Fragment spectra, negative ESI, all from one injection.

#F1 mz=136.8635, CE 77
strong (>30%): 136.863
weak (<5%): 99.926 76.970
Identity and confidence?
Likely inorganic or metal-containing ion. A better scan would help confirm this. Estimated probability 0.78. Retention 8.7 min.

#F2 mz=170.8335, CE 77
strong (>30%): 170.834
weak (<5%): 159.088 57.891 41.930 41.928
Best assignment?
Likely inorganic or metal-containing ion. Estimated probability 0.65. Retention 8.7 min.

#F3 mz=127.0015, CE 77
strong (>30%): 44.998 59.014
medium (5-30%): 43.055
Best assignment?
Probably not a sample metabolite as such: salt cluster ion, C3H4O4Na-. Estimated probability 0.97. Retention 8.7 min.

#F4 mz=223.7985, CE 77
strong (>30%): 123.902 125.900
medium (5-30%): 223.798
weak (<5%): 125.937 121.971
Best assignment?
Likely inorganic or metal-containing ion. Estimated probability 0.65. Retention 8.8 min.

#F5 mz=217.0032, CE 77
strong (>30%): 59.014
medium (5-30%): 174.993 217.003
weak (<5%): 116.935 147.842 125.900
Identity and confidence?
Losses from the precursor: C2H2O to 174.993. Tentative formulas, best first: C4H11O6P2- (73% of fragment height). Retention 8.8 min.

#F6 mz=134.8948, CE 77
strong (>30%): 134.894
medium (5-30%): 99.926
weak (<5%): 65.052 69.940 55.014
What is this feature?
Likely inorganic or metal-containing ion. Estimated probability 0.65. The spectrum may be mixed. Retention 8.8 min.

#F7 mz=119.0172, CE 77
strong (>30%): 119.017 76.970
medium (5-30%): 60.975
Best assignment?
Ion formula probably C4H7O2S-. Likely class: Sulfonyls. Estimated probability 0.51. The spectrum may be mixed. Retention 8.8 min.
Peak assignments: 119.017 C4H7O2S- precursor | 76.970 CHO2S- (C3H6 lost) | 60.975 CHOS- (C3H6O lost)

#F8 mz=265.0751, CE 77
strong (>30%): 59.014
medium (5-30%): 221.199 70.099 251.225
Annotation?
Ion formula probably C10H17O6S-. Estimated probability 0.52. Retention 8.8 min.
Peak assignments: 59.014 C2H3O2-

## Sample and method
Source: Escherichia coli
Acquired on: Thermo Orbitrap Exploris 240
Sample metadata: material: bacterial cell pellet; time: 4 h; dose: 4x MIC; strain: clinical isolate
Title: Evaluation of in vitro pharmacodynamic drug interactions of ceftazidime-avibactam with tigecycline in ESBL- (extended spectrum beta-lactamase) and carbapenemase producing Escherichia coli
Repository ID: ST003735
